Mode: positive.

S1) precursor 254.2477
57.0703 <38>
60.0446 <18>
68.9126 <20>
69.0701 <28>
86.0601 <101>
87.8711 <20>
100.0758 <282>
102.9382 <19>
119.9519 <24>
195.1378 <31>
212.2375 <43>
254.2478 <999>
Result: C16H32NO+; most likely C16H31NO as [M+H]+. No structure assigned. Confidence 0.71. Retention 5.1 min.
Annotated peaks: 254.2478 = precursor; 212.2375 = C14H30N+ (C2H2O lost); 100.0758 = C5H10NO+; 86.0601 = C4H8NO+; 69.0701 = C5H9+; 60.0446 = C2H6NO+; 57.0703 = C4H9+
Possible structures (probability): N-tetradec-1-enylacetamide, CCCCCCCCCCCCC=CNC(C)=O as [M+H]+, p=0.40; N-(3-hydroxytetradecan-2-yl)acetamide, CCCCCCCCCCCC(O)C(C)NC(C)=O as [M+H-H2O]+, p=0.03; none of these, p=0.57

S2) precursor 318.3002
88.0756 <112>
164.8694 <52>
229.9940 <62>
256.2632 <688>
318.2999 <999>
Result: C18H40NO3+; most likely C18H39NO3 as [M+H]+. No structure assigned. Confidence 0.78. Retention 5.1 min.
Annotated peaks: 318.2999 = precursor; 256.2632 = C16H34NO+ (C2H6O2 lost); 88.0756 = C4H10NO+

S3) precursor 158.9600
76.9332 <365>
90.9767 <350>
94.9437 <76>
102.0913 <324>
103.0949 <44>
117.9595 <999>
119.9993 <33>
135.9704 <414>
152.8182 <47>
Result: Reads as inorganic or metal-containing ion. Confidence 0.80. Retention 8.9 min.

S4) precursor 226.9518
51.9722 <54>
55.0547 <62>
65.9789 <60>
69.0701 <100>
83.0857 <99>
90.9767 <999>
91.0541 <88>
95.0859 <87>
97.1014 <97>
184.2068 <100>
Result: Probably not a sample metabolite as such: salt cluster ion, C3HO4F3Na3+. Confidence 0.95. Retention 8.3 min.

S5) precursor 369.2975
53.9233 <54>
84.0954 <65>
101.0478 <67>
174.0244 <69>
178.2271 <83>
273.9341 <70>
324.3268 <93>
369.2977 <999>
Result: Composition C20H42NaO4+; not identified further. This ion alone may not settle the call. Retention 8.0 min.

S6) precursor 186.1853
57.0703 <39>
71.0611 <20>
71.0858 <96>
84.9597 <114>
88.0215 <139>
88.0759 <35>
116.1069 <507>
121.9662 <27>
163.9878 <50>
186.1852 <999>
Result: C11H24NO+; most likely C11H23NO as [M+H]+. No structure assigned. A better scan would help confirm this. Confidence 0.90. Retention 5.6 min.
Annotated peaks: 186.1852 = precursor; 116.1069 = C6H14NO+ (C5H10 lost); 88.0759 = C4H10NO+ (C7H14 lost); 71.0858 = C5H11+; 57.0703 = C4H9+
Possible structures for C11H23NO [M+H]+ (probability): CCC(C)CNC(=O)C(C)C(C)C (in silico), p=0.11; N-[(2S)-2-methylbutyl]hexanamide, CCCCCC(=O)NCC(C)CC, p=0.07; 3-methyl-N-(2-methylbutyl)pentanamide, CCC(C)CNC(=O)CC(C)CC, p=0.07; N-pentylhexanamide, CCCCCNC(=O)CCCCC, p=0.06; none of these, p=0.69

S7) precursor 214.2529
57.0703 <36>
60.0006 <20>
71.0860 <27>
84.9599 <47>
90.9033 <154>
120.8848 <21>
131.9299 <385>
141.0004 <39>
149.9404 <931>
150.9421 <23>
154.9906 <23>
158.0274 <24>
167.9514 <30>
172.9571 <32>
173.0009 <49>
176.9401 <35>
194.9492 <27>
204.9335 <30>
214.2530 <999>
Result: Tentative composition C14H32N+. Some main peaks are unassigned, so the spectrum may be mixed. Retention 5.4 min.

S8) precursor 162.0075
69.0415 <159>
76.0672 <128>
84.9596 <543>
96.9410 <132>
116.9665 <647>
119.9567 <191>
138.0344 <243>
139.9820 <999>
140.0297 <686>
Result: Reads as inorganic or metal-containing ion. Confidence 0.80. Retention 5.3 min.

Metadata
Source given for the study: C57BL/6N
MS platform: Q Exactive
Material: drinking water
Latitude and longitude as deposited: 42.06 N, 87.67 W
Extract: methanol-water (1:1)
Time: necropsy
Method: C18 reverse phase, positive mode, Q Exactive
Study: ONR Primary - Stool
MassIVE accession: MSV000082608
